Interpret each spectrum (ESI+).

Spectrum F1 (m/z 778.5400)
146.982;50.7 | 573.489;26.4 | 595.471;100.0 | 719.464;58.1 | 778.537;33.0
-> Best ion formula, uncertain: C42H78NNaO8P+. Class: Glycerophospholipids. Estimated probability 0.51. RT = 1054 s

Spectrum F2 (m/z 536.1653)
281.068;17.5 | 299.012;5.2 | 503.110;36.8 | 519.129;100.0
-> Likely siloxane background ion. A better scan would help confirm this. Estimated probability 0.93. RT = 1122 s

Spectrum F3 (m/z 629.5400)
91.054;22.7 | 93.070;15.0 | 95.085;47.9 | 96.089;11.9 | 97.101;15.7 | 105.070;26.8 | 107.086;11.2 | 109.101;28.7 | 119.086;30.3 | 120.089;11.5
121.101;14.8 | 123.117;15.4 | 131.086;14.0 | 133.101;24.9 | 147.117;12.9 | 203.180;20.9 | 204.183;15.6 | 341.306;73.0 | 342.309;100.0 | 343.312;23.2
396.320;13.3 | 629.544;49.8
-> Low-mass fragments fit 133.101 C10H13+, 123.117 C9H15+, 119.086 C9H11+, 109.101 C8H13+, 105.070 C8H9+, 97.101 C7H13+, 95.085 C7H11+, 91.054 C7H7+. No formula scored well. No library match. RT = 1020 s

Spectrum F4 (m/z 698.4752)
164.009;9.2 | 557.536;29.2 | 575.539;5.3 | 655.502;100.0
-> The ion is C36H70NNaO8P+. A better scan would help confirm this. RT = 1086 s

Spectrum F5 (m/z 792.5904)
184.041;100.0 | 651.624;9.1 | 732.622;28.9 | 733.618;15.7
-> Best ion formula, uncertain: C46H83NO7P+. A better scan would help confirm this. Some main peaks are unassigned, so the spectrum may be mixed. RT = 1169 s

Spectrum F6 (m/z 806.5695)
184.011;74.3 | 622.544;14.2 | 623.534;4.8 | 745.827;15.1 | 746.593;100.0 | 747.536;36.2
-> Best ion formula, uncertain: C46H81NO8P+. RT = 1069 s

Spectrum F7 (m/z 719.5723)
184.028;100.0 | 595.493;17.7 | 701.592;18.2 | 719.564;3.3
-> Tentatively the lipid SM 34:1;O3 (C39H79N2O7P, [M+H]+). A better scan would help confirm this. Estimated probability 0.68. RT = 1051 s

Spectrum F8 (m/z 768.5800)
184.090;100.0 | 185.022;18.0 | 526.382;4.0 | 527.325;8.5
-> Best ion formula, uncertain: C44H81NO7P+. The selected precursor is its M+2 isotope peak. RT = 1180 s

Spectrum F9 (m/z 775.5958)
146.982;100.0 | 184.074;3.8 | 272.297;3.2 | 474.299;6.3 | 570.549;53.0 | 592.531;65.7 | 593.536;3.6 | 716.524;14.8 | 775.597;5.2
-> Precursor loses C3H9N to 716.524. Best ion formula, uncertain: C42H84N2O8P+. Class: Glycerophospholipids. A better scan would help confirm this. Estimated probability 0.80. RT = 1163 s

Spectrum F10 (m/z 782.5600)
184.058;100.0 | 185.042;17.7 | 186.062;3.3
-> Best ion formula, uncertain: C44H79NO8P+. The selected precursor is its M+2 isotope peak. RT = 1012 s

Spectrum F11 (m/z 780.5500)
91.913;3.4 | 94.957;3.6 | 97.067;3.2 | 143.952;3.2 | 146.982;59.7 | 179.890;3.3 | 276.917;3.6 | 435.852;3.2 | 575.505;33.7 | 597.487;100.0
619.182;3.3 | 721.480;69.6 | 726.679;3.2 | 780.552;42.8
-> C42H80NNaO8P+; most likely C42H80NO8P as [M+Na]+. No structure assigned. Class: Glycerophospholipids. Estimated probability 0.82. RT = 1136 s

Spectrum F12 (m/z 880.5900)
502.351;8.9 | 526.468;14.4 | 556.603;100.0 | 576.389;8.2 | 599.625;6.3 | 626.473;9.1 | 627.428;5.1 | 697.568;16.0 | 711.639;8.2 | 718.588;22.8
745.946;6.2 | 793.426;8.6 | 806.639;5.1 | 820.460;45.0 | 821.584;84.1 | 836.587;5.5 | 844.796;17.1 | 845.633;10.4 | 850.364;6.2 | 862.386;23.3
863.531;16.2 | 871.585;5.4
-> Best ion formula, uncertain: C45H87NO13P+. RT = 1034 s

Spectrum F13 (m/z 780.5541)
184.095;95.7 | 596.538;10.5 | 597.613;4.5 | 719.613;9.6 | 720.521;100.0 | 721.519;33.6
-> Best ion formula, uncertain: C44H79NO8P+. RT = 1027 s

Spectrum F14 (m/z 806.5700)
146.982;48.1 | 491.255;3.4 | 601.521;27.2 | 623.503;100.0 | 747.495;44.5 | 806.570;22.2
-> Precursor loses C3H9N to 747.495. Best ion formula, uncertain: C44H82NNaO8P+. Class: Glycerophospholipids. Estimated probability 0.74. RT = 1171 s

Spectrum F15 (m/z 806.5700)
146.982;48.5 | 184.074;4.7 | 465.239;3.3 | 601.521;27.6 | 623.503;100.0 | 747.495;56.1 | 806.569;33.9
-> Precursor loses C3H9N to 747.495. Fragment formulas: 747.495 C41H73NaO8P+, 601.521 C39H69O4+, 146.982 C2H5NaO4P+. Likely the lipid PC 36:3 (C44H82NO8P, [M+Na]+). Estimated probability 0.84. RT = 1148 s

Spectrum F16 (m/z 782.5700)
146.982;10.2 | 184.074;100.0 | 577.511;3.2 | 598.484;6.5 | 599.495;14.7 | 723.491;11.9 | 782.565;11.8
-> Best ion formula, uncertain: C42H82NNaO8P+. Class: Glycerophospholipids. Estimated probability 0.64. RT = 1149 s

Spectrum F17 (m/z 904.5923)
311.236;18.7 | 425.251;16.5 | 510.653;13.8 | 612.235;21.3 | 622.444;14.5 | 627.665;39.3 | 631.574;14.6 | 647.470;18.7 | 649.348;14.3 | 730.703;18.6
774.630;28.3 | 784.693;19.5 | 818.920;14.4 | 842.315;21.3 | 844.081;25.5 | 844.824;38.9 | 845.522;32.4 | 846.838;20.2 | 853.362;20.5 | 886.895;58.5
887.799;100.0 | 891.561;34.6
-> Precursor loses C3H9N to 845.522. Best ion formula, uncertain: C47H87NO13P+. A better scan would help confirm this. RT = 1025 s

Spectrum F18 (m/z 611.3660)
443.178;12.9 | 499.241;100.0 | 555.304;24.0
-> Precursor loses C4H8 to 555.304. Fragment formulas: 555.304 C36H44O3P+, 499.241 C32H36O3P+, 443.178 C28H28O3P+. Best ion formula, uncertain: C40H52O3P+. Class: Benzene and substituted derivatives. Estimated probability 0.66. RT = 994 s.
Ranked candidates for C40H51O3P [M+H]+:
- 0.10 CC(C)(C)c1ccc(OP(Oc2ccc(-c3ccccc3)cc2)Oc2ccc(C(C)(C)C)cc2C(C)(C)C)c(C(C)(C)C)c1 (in silico)
- 0.90 none of these

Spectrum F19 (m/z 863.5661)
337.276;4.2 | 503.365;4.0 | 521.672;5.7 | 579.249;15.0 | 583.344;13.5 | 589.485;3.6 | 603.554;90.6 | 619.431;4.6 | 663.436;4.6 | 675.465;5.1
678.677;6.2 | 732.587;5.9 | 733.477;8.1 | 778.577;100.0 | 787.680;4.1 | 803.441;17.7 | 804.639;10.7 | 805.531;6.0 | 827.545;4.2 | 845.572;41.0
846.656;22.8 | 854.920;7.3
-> Best ion formula, uncertain: C45H84O13P+. A better scan would help confirm this. RT = 1035 s

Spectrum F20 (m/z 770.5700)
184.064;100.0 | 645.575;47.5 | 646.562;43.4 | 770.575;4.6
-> Best ion formula, uncertain: C43H81NO8P+. Class: Glycerophospholipids. Estimated probability 0.82. RT = 1091 s

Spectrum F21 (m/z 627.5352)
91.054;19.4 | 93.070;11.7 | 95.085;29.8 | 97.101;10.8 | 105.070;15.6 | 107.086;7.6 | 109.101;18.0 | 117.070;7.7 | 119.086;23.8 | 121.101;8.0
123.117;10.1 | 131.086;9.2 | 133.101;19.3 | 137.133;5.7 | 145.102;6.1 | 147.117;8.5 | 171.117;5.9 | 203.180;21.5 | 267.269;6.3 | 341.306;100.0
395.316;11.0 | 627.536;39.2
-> Fragments: 341.306 C21H41O3+, 119.086 C9H11+, 95.085 C7H11+. Best ion formula, uncertain: C41H71O4+. RT = 1021 s

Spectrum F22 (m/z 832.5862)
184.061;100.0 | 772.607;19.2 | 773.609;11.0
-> C48H83NO8P+; most likely C48H82NO8P as [M+H]+. No structure assigned. Class: Glycerophospholipids. A better scan would help confirm this. Estimated probability 0.84. RT = 1126 s

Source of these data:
Instrument: LTQ Velos ETD
This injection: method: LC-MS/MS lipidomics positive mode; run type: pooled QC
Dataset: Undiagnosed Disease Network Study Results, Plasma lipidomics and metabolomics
